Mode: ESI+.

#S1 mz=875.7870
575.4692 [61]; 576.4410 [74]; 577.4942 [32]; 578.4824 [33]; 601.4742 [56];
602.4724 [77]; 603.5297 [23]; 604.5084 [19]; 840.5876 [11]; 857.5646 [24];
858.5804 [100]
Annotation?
Ion formula probably C55H104NO6+. What was isolated is the M+1 isotope of that ion. Retention time: 1474 s.

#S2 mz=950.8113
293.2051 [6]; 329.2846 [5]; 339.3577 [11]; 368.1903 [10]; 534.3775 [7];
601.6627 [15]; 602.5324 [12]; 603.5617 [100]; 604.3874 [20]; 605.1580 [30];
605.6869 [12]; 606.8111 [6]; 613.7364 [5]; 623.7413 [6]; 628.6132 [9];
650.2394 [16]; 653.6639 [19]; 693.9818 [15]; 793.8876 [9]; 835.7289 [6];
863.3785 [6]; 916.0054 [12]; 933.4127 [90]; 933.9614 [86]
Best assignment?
Ion formula probably C61H108NO6+. A better scan would help confirm this. Some main peaks are unassigned, so the spectrum may be mixed. Retention time: 1440 s.

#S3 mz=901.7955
225.1048 [5]; 556.7167 [4]; 572.3151 [6]; 573.1172 [10]; 575.5020 [5];
578.5955 [9]; 579.3879 [13]; 585.9915 [5]; 597.3347 [5]; 597.8890 [4];
600.6058 [6] C41H78NO+; 601.5649 [19] C39H73N2O2+; 602.5269 [13]; 604.5236 [7]; 605.4210 [15];
623.7766 [4]; 627.6273 [8] C40H83O4+; 628.4607 [8]; 629.6528 [6]; 645.5297 [31];
814.7968 [6] C54H104NO3+ (C2HNO3 lost); 866.7510 [20]; 884.7734 [100] C56H102NO6+ (NH3 lost)
What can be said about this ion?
Ion formula probably C56H105N2O6+. This ion alone may not settle the call. Estimated probability 0.72. Retention time: 1447 s.

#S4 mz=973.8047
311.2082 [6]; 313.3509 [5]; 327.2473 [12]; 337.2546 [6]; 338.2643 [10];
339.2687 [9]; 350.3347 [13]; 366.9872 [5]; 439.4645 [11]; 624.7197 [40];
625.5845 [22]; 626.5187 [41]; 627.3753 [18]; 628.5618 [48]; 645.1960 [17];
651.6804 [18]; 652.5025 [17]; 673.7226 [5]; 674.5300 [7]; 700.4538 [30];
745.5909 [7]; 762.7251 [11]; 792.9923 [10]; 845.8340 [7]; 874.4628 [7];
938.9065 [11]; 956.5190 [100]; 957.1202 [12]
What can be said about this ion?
Ion formula probably C63H106NO6+. What was isolated is the M+1 isotope of that ion. Retention time: 1391 s.

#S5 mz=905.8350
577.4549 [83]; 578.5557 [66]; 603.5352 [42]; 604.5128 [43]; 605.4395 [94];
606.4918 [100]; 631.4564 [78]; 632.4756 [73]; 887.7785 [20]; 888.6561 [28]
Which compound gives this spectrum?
Ion formula probably C57H110NO6+. What was isolated is the M+1 isotope of that ion. Retention time: 1611 s.

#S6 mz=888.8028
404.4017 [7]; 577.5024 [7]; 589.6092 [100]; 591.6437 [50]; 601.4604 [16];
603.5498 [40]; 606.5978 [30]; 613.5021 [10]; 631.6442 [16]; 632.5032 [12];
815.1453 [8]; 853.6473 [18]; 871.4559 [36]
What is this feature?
Ion formula probably C56H106NO6+. Retention time: 1553 s.

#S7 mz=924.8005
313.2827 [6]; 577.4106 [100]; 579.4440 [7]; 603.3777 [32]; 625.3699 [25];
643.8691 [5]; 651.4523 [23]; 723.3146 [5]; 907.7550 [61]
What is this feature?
Ion formula probably C59H106NO6+. Some main peaks are unassigned, so the spectrum may be mixed. Retention time: 1705 s.

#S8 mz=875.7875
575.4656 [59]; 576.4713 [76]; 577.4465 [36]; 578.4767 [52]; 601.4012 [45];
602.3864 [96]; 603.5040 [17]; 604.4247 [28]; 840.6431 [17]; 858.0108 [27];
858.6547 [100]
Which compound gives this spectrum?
Ion formula probably C55H104NO6+. What was isolated is the M+1 isotope of that ion. Retention time: 1538 s.

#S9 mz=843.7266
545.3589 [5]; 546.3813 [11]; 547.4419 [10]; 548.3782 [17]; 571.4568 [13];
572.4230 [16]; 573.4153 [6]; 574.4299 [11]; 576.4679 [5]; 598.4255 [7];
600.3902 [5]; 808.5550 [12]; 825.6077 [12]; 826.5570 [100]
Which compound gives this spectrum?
Ion formula probably C57H95O4+. Some main peaks are unassigned, so the spectrum may be mixed. Retention time: 1333 s.

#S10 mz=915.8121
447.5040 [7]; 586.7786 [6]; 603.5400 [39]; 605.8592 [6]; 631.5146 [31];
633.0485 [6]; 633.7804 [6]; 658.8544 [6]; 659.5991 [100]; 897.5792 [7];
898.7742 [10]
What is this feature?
Ion formula probably C57H107N2O6+. This ion alone may not settle the call. Estimated probability 0.58. Retention time: 1721 s.

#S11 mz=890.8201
561.3149 [17]; 564.6306 [28]; 578.2022 [31]; 589.8182 [5]; 590.5834 [12] C39H76NO2+;
592.4919 [100] C36H66NO5+; 603.5324 [33] C39H71O4+; 604.4020 [16]; 617.8660 [27]; 627.7273 [5]
What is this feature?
Ion formula probably C56H108NO6+. Estimated probability 0.75. Retention time: 1589 s.

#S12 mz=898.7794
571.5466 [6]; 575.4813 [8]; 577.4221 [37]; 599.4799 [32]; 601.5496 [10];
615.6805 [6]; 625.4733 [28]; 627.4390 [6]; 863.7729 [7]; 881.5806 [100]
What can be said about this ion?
Ion formula probably C57H102NO6+. What was isolated is the M+2 isotope of that ion. Retention time: 1636 s.

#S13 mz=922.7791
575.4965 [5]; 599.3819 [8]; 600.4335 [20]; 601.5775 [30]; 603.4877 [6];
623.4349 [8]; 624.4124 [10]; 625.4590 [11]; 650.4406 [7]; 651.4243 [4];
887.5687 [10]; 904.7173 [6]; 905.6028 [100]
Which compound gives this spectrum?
Ion formula probably C59H104NO6+. A better scan would help confirm this. Some main peaks are unassigned, so the spectrum may be mixed. Retention time: 1351 s.

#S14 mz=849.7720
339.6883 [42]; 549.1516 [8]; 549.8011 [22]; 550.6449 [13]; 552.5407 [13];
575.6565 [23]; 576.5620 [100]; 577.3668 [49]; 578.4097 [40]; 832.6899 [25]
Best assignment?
Ion formula probably C53H102NO6+. What was isolated is the M+1 isotope of that ion. Retention time: 1713 s.

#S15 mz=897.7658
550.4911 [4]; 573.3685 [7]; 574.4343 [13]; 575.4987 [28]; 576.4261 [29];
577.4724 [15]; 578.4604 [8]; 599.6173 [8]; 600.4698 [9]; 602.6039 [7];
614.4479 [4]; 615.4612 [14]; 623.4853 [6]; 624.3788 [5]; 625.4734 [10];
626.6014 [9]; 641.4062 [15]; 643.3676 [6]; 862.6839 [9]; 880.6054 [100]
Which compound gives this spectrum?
Ion formula probably C57H102NO6+. What was isolated is the M+1 isotope of that ion. Retention time: 1357 s.

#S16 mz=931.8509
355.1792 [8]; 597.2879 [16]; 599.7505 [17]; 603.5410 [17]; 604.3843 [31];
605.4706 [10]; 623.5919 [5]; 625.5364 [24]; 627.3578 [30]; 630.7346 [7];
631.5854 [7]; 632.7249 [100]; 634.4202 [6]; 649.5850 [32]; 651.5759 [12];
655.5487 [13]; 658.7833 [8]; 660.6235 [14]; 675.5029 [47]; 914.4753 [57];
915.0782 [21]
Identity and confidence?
Ion formula probably C59H112NO6+. What was isolated is the M+1 isotope of that ion. Retention time: 1724 s.

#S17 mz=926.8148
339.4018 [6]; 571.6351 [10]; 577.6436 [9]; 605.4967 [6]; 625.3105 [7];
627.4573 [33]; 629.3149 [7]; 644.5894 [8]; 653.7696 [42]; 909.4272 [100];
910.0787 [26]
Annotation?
Ion formula probably C59H108NO6+. Some main peaks are unassigned, so the spectrum may be mixed. Retention time: 1724 s.

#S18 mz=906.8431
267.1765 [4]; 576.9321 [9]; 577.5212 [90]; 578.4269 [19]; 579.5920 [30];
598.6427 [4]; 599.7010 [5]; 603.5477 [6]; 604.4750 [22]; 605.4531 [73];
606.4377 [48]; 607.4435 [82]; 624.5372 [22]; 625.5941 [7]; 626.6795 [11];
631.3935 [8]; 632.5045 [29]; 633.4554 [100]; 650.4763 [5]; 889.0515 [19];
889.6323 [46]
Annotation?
Ion formula probably C57H112NO6+. Some main peaks are unassigned, so the spectrum may be mixed. Retention time: 1748 s.

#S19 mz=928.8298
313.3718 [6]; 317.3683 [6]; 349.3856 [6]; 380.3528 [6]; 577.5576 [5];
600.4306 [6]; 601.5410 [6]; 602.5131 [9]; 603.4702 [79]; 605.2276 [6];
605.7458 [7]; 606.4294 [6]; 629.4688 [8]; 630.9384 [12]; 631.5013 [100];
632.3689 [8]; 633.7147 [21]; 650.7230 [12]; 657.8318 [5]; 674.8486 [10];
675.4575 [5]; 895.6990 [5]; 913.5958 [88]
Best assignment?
Ion formula probably C59H110NO6+. Some main peaks are unassigned, so the spectrum may be mixed. Retention time: 1668 s.

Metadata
Species: Mus musculus
Instrument: LTQ-FT Thermo Scientific
Study design: Lipid droplets were isolated from hepatocytes of mice that were fed normal chow, fasted, or fed a high-fat diet. Lipidomic profiles of triacylglycerols and phospholipids were compared to see how nutritional stress changes the lipid droplet lipidome.
Preparation in this study: Lipid droplets isolated from mouse liver, lipids extracted, diluted 1:50 for TG and 1:3 for phospholipids; reverse-phase C18 UHPLC (Hypersil GOLD) with positive ESI on LTQ-FT Ultra.
Sample metadata: material: hepatocyte lipid droplets; method: phospholipid positive mode LC-MS, FT-ICR; treatment: fed high-fat diet; genotype: wild type
Title: MetaboLights MTBLS26 - GNPS Lipidomic analysis of lipid droplets from murine hepatocytes reveals distinct signatures for nutritional stress.
Keywords: murine
